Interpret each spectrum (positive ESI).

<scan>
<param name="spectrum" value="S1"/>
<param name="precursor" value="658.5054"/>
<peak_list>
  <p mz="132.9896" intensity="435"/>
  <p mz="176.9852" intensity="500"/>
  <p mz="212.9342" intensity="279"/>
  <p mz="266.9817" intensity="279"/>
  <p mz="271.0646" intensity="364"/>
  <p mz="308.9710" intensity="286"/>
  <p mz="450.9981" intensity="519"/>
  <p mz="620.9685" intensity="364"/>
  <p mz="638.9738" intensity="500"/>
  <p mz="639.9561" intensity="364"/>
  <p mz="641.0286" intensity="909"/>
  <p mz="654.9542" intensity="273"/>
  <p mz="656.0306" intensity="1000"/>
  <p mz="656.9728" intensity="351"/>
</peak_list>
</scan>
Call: Tentative composition C33H72NO11+. A better scan would help confirm this. Retention 6.5 min.

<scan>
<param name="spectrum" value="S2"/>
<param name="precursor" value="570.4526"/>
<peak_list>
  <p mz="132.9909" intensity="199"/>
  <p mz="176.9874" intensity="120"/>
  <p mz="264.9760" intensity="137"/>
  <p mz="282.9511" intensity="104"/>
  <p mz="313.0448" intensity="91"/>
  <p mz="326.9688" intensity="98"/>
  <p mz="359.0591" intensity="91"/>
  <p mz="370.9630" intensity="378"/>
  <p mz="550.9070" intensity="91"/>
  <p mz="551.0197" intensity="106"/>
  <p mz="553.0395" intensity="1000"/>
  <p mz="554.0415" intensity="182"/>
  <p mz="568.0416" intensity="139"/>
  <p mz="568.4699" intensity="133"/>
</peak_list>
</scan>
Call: Tentative composition C29H64NO9+. A better scan would help confirm this. Some main peaks are unassigned, so the spectrum may be mixed. Retention 6.5 min.

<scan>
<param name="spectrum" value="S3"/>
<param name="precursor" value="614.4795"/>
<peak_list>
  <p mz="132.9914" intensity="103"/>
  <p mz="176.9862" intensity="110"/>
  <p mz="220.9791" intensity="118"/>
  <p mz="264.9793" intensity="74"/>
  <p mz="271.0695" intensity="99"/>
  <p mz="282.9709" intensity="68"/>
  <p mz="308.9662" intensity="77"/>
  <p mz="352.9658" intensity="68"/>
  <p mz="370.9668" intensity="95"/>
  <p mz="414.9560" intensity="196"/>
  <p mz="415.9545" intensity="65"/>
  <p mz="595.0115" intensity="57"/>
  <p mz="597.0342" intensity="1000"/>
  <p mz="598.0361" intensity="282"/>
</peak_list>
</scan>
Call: Tentative composition C31H68NO10+. A better scan would help confirm this. Retention 6.6 min.

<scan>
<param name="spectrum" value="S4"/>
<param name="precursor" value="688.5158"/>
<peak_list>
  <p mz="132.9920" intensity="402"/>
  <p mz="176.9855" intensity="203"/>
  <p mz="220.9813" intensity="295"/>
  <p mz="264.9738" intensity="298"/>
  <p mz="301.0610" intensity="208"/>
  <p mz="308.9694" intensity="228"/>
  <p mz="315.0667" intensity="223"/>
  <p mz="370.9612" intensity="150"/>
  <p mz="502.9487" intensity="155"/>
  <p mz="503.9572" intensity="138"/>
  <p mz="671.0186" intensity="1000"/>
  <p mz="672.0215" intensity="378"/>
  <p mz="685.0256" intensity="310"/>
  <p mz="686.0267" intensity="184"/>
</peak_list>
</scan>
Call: Tentative composition C34H74NO12+. A better scan would help confirm this. Retention 6.6 min.

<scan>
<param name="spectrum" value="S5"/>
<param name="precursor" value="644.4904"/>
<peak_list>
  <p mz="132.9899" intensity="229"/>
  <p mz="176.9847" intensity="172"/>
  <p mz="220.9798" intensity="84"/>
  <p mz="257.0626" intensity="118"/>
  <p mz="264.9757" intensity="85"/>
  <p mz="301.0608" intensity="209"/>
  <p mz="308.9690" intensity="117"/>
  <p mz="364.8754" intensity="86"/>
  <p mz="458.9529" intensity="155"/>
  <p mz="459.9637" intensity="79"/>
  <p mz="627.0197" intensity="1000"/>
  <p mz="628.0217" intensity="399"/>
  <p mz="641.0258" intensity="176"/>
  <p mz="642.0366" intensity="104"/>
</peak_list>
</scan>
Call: Ion formula C32H70NO11+; adduct and structure open. A better scan would help confirm this. Retention 6.6 min.

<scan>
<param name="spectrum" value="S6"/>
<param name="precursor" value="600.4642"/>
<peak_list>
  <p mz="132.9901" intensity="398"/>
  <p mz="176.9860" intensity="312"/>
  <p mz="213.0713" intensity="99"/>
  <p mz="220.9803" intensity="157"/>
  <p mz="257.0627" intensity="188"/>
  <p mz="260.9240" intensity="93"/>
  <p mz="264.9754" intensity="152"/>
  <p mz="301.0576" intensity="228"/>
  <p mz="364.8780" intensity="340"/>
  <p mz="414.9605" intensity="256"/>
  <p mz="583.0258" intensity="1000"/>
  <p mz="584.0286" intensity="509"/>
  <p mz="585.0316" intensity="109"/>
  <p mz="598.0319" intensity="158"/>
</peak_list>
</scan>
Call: Tentative composition C30H66NO10+. A better scan would help confirm this. Retention 6.6 min.

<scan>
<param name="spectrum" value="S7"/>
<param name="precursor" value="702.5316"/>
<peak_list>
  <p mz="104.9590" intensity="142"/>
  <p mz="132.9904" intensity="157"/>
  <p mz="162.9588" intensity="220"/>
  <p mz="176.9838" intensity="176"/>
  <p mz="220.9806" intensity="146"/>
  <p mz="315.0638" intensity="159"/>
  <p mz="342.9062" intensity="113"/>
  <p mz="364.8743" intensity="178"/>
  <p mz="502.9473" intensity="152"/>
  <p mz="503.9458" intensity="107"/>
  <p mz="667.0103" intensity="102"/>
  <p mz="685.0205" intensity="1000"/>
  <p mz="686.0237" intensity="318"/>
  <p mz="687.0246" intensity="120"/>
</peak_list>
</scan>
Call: Tentative composition C35H76NO12+. A better scan would help confirm this. Retention 6.6 min.

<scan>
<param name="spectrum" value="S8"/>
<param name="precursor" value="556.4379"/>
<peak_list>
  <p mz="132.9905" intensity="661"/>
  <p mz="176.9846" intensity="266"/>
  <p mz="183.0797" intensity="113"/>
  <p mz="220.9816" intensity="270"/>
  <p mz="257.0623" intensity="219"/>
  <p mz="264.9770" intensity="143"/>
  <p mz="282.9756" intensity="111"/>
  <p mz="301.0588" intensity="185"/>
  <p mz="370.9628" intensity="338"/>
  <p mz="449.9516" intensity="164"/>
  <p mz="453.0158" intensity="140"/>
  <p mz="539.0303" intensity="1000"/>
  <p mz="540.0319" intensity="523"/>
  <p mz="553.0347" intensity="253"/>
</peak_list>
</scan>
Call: Tentative composition C28H62NO9+. A better scan would help confirm this. Some main peaks are unassigned, so the spectrum may be mixed. Retention 6.6 min.

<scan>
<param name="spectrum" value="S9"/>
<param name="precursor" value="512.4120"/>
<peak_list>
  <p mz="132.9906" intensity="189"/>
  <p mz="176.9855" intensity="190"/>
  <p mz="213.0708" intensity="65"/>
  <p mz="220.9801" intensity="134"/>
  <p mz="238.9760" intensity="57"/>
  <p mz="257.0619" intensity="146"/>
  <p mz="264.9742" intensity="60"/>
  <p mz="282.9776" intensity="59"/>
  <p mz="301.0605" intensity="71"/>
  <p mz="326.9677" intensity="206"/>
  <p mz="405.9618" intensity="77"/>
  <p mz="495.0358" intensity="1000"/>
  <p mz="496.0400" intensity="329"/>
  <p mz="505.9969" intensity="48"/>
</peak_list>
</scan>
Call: Tentative composition C26H58NO8+. A better scan would help confirm this. Some main peaks are unassigned, so the spectrum may be mixed. Retention 6.6 min.

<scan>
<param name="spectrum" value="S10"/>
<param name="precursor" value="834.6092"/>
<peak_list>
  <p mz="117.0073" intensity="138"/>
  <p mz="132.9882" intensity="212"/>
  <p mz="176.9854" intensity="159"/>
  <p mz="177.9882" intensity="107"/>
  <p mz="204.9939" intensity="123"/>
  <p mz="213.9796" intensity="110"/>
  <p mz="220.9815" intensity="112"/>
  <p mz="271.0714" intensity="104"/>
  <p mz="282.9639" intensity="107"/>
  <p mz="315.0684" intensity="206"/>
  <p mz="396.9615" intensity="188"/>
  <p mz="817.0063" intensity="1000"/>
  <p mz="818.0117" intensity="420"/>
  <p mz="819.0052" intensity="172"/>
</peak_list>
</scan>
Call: Tentative composition C41H88NO15+. A better scan would help confirm this. Retention 6.6 min.

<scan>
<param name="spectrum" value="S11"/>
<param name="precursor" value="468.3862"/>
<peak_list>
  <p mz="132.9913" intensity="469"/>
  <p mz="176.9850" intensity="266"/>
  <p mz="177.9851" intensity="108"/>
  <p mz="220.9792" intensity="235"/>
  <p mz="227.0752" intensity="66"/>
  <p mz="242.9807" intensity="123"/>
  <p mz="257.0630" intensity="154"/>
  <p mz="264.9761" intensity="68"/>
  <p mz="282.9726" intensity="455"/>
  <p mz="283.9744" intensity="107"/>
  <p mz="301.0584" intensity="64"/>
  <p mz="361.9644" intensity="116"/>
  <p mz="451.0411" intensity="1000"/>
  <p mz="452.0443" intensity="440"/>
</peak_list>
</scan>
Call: Tentative composition C24H54NO7+. A better scan would help confirm this. Some main peaks are unassigned, so the spectrum may be mixed. Retention 6.7 min.

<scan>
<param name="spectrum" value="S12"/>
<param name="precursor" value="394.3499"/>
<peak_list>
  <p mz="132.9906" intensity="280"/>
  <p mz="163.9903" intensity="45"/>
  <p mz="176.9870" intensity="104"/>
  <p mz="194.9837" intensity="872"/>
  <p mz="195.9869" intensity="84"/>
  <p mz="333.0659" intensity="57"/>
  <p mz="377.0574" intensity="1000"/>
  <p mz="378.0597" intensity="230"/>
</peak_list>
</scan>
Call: Tentative composition C21H48NO5+. A better scan would help confirm this. Some main peaks are unassigned, so the spectrum may be mixed. Retention 6.7 min.

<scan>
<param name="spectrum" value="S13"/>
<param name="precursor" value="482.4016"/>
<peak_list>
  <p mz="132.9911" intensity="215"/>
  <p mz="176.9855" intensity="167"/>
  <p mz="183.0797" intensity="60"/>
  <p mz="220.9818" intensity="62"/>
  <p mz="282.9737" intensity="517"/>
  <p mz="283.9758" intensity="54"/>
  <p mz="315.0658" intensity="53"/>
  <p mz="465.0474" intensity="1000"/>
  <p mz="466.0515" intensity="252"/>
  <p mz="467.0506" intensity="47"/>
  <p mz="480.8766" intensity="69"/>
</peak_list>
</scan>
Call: Tentative composition C25H56NO7+. A better scan would help confirm this. Some main peaks are unassigned, so the spectrum may be mixed. Retention 6.7 min.

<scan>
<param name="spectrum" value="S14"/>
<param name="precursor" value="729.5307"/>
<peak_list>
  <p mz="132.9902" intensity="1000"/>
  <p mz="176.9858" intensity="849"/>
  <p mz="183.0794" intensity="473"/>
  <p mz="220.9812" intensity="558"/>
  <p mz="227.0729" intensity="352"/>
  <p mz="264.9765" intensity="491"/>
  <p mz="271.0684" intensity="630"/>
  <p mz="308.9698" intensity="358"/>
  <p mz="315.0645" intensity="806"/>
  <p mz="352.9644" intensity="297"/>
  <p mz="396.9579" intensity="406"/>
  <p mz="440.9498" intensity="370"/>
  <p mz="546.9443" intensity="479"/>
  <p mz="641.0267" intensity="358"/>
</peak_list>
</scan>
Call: Tentative composition C37H77O13+. A better scan would help confirm this. Retention 6.7 min.

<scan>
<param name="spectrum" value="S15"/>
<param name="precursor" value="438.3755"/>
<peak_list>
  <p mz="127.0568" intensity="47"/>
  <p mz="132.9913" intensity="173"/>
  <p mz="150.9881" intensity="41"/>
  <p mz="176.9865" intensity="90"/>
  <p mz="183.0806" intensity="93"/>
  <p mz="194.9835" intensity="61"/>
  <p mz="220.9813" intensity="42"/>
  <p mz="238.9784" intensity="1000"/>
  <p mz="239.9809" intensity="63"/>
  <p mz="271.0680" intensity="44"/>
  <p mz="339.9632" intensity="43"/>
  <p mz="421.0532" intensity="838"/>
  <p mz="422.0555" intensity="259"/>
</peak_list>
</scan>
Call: Tentative composition C23H52NO6+. A better scan would help confirm this. Some main peaks are unassigned, so the spectrum may be mixed. Retention 6.7 min.

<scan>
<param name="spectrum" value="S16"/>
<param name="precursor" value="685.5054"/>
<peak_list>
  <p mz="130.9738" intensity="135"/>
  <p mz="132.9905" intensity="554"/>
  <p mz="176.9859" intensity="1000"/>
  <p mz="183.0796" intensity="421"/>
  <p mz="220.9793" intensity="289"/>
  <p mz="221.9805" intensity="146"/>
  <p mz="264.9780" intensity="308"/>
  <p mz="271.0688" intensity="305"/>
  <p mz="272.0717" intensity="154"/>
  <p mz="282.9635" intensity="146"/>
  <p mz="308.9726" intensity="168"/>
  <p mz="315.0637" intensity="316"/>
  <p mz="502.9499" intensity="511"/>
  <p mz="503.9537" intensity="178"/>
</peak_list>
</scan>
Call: Tentative composition C35H73O12+. This ion alone may not settle the call. Retention 6.7 min.

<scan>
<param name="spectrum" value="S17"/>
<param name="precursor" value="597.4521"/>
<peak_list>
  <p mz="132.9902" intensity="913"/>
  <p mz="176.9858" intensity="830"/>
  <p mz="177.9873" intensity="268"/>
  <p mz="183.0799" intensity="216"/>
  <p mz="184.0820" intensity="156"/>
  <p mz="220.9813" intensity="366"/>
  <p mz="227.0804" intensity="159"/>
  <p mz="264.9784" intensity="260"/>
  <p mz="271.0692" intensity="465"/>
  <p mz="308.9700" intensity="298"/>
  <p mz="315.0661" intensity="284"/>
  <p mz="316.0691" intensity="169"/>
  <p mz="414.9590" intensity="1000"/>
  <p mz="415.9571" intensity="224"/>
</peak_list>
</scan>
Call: Tentative composition C31H65O10+. A better scan would help confirm this. Some main peaks are unassigned, so the spectrum may be mixed. Retention 6.7 min.

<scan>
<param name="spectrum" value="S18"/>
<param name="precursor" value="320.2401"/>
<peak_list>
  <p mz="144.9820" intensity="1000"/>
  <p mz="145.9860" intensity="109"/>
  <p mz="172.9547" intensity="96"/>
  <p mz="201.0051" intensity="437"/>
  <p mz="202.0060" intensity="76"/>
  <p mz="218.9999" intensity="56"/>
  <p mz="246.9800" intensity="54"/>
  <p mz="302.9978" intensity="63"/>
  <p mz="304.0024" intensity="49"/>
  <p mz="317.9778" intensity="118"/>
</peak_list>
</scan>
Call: Tentative composition C16H34NO5+. A better scan would help confirm this. Some main peaks are unassigned, so the spectrum may be mixed. Retention 6.7 min.

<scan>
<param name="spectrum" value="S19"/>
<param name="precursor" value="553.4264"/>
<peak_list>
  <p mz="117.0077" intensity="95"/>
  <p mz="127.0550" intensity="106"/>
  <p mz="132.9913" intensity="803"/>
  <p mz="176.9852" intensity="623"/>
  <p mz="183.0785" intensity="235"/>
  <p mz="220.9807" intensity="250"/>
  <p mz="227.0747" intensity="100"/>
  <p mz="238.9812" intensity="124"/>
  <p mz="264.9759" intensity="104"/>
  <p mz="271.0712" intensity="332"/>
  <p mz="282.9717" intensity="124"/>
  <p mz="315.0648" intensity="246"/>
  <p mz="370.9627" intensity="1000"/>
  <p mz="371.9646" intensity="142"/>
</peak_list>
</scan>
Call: Tentative composition C29H61O9+. A better scan would help confirm this. Some main peaks are unassigned, so the spectrum may be mixed. Retention 6.7 min.

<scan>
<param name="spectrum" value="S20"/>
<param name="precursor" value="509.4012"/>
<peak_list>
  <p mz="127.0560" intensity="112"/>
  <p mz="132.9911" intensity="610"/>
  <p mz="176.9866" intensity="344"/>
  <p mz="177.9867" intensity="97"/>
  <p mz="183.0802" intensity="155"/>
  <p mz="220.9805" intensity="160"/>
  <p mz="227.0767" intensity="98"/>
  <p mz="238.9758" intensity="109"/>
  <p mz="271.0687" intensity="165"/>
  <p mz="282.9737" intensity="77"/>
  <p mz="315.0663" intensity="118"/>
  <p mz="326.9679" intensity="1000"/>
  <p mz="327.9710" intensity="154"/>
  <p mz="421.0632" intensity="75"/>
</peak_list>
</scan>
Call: Tentative composition C27H57O8+. A better scan would help confirm this. Some main peaks are unassigned, so the spectrum may be mixed. Retention 6.7 min.

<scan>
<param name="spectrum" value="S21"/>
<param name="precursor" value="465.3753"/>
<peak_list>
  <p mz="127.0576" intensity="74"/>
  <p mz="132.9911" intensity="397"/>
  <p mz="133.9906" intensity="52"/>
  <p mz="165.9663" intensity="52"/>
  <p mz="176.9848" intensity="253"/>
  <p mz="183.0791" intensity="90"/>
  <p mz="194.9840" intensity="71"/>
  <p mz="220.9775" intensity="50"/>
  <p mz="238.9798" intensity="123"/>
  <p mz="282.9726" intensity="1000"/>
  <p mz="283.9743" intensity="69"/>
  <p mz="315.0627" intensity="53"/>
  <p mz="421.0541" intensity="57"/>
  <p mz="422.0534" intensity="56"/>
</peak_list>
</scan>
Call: Tentative composition C25H53O7+. A better scan would help confirm this. Some main peaks are unassigned, so the spectrum may be mixed. Retention 6.8 min.

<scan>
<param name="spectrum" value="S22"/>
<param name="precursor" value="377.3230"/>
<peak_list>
  <p mz="107.0692" intensity="48" ion="C4H11O3+"/>
  <p mz="113.1296" intensity="57"/>
  <p mz="125.1293" intensity="50"/>
  <p mz="127.1479" intensity="54" ion="C9H19+"/>
  <p mz="133.0862" intensity="303"/>
  <p mz="149.0573" intensity="48"/>
  <p mz="151.0956" intensity="55" ion="C6H15O4+"/>
  <p mz="177.1082" intensity="222"/>
  <p mz="183.2070" intensity="63"/>
  <p mz="195.1220" intensity="1000" ion="C8H19O5+"/>
  <p mz="196.1266" intensity="121"/>
  <p mz="377.3241" intensity="377" ion="C21H45O5+ precursor"/>
</peak_list>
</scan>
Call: Tentative composition C21H45O5+. (p = 0.69). Retention 6.8 min.
Structure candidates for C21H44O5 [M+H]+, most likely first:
- 2-[2-[2-(2-tridecoxyethoxy)ethoxy]ethoxy]ethanol, CCCCCCCCCCCCCOCCOCCOCCOCCO: 0.13
- not listed: 0.87

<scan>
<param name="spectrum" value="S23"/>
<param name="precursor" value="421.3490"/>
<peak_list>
  <p mz="133.0855" intensity="685"/>
  <p mz="151.0937" intensity="62" ion="C6H15O4+"/>
  <p mz="177.1115" intensity="420"/>
  <p mz="183.2112" intensity="85" ion="C13H27+"/>
  <p mz="184.2069" intensity="54"/>
  <p mz="195.1216" intensity="87" ion="C8H19O5+"/>
  <p mz="221.1400" intensity="58"/>
  <p mz="239.1494" intensity="1000" ion="C10H23O6+"/>
  <p mz="240.1527" intensity="232"/>
  <p mz="271.2674" intensity="81"/>
  <p mz="366.6922" intensity="41"/>
  <p mz="377.3214" intensity="55" ion="C21H45O5+ loss of C2H4O"/>
  <p mz="421.3522" intensity="412" ion="C23H49O6+ precursor"/>
</peak_list>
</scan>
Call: Ion C23H49O6+, likely [M+H]+ of C23H48O6; structure open. (p = 0.74). Retention 6.8 min.
Structure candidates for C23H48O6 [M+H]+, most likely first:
- 2-[2-[2-[2-(2-tridecoxyethoxy)ethoxy]ethoxy]ethoxy]ethanol, CCCCCCCCCCCCCOCCOCCOCCOCCOCCO: 0.21
- CC(C)CCCCCCCCCCOCCOCCOCCOCCOCCO: 0.06
- not listed: 0.73

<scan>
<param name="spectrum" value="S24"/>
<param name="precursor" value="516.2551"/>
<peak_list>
  <p mz="105.0339" intensity="236" ion="C7H5O+"/>
  <p mz="123.0424" intensity="46" ion="C7H7O2+"/>
  <p mz="155.0986" intensity="58"/>
  <p mz="177.0904" intensity="1000" ion="C11H13O2+"/>
  <p mz="178.0930" intensity="231"/>
  <p mz="187.0783" intensity="42"/>
  <p mz="377.1928" intensity="323" ion="C21H29O6+"/>
  <p mz="378.1963" intensity="45"/>
  <p mz="421.3654" intensity="41"/>
  <p mz="499.2260" intensity="41" ion="C28H35O8+ loss of NH3"/>
</peak_list>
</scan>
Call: Ion C28H38NO8+, likely [M+NH4]+ of C28H34O8; structure open. (p = 0.86). Retention 6.8 min.

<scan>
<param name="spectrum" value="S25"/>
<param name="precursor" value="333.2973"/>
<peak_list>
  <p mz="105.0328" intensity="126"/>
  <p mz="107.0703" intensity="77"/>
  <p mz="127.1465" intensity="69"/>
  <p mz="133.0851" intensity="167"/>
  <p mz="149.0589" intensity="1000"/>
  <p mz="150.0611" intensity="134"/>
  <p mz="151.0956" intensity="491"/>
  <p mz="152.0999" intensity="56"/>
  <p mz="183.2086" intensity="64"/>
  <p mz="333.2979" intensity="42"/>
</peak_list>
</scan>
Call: Ion C19H41O4+, likely [M+H]+ of C19H40O4; structure open. Retention 6.8 min.

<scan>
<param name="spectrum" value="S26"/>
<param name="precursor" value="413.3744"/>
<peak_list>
  <p mz="105.0700" intensity="83" ion="C8H9+"/>
  <p mz="109.0986" intensity="240"/>
  <p mz="145.1001" intensity="96" ion="C11H13+"/>
  <p mz="175.1408" intensity="83"/>
  <p mz="185.1383" intensity="108"/>
  <p mz="191.1386" intensity="87"/>
  <p mz="199.1484" intensity="78" ion="C15H19+"/>
  <p mz="215.1776" intensity="148" ion="C16H23+"/>
  <p mz="255.2109" intensity="87" ion="C19H27+"/>
  <p mz="393.3514" intensity="90"/>
  <p mz="395.3659" intensity="549" ion="C29H47+ loss of H2O"/>
  <p mz="396.3681" intensity="309"/>
  <p mz="411.3539" intensity="81"/>
  <p mz="413.3770" intensity="1000" ion="C29H49O+ precursor"/>
</peak_list>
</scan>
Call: Tentative composition C29H49O+. (p = 0.69). Retention 6.8 min.

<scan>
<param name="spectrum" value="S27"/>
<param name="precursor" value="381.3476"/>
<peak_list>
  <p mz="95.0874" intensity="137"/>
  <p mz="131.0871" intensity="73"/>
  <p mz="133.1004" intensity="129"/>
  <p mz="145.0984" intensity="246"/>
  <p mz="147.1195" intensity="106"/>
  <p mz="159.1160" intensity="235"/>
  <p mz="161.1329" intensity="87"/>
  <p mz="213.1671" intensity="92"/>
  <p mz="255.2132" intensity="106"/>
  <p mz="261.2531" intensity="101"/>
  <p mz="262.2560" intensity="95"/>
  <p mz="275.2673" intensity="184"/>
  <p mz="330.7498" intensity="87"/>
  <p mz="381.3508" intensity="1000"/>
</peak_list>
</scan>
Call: Tentative composition C28H45+. A better scan would help confirm this. Retention 6.9 min.

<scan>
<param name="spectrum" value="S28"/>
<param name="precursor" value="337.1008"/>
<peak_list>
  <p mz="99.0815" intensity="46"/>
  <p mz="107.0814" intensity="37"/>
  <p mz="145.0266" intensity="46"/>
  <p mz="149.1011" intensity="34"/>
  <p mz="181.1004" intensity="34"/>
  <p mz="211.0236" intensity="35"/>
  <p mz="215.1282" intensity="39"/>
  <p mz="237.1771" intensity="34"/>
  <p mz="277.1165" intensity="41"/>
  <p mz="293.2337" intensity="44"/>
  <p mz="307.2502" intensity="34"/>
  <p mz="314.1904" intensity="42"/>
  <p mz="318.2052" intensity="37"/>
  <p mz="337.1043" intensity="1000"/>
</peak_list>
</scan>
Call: Tentative composition C18H18NaO5+. This ion alone may not settle the call. Retention 7.0 min.

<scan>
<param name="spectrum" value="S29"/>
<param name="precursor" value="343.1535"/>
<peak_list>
  <p mz="95.0873" intensity="63"/>
  <p mz="99.0873" intensity="66"/>
  <p mz="105.0328" intensity="800" ion="C7H5O+"/>
  <p mz="120.0661" intensity="60"/>
  <p mz="163.0742" intensity="1000" ion="C10H11O2+"/>
  <p mz="164.0758" intensity="102"/>
  <p mz="167.1461" intensity="63"/>
  <p mz="171.0265" intensity="63" ion="C7H7O5+"/>
  <p mz="216.1317" intensity="87"/>
  <p mz="224.1341" intensity="97"/>
  <p mz="227.0605" intensity="63"/>
  <p mz="269.2169" intensity="66"/>
  <p mz="298.1818" intensity="73"/>
  <p mz="301.1346" intensity="84"/>
</peak_list>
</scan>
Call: Tentatively Di(propylene glycol) dibenzoate, CC(COCC(C)OC(=O)c1ccccc1)OC(=O)c1ccccc1 or a related isomer (C20H22O5, [M+H]+). (p = 0.58). Retention 7.0 min.
Structure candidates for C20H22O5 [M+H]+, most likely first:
- Di(propylene glycol) dibenzoate, CC(COCC(C)OC(=O)c1ccccc1)OC(=O)c1ccccc1: 0.37
- 2-(2-benzoyloxypropoxy)propyl benzoate, CC(COC(=O)c1ccccc1)OCC(C)OC(=O)c1ccccc1: 0.21
- 3-(3-benzoyloxypropoxy)propyl benzoate, O=C(OCCCOCCCOC(=O)c1ccccc1)c1ccccc1: 0.12
- 3-(2-benzoyloxypropoxy)propyl benzoate, CC(COCCCOC(=O)c1ccccc1)OC(=O)c1ccccc1: 0.03
- not listed: 0.27

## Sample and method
Source: Homo sapiens
MS platform: maXis
Study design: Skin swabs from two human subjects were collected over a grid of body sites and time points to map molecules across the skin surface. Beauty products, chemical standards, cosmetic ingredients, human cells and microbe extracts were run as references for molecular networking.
Run details: material: skin swab
Title: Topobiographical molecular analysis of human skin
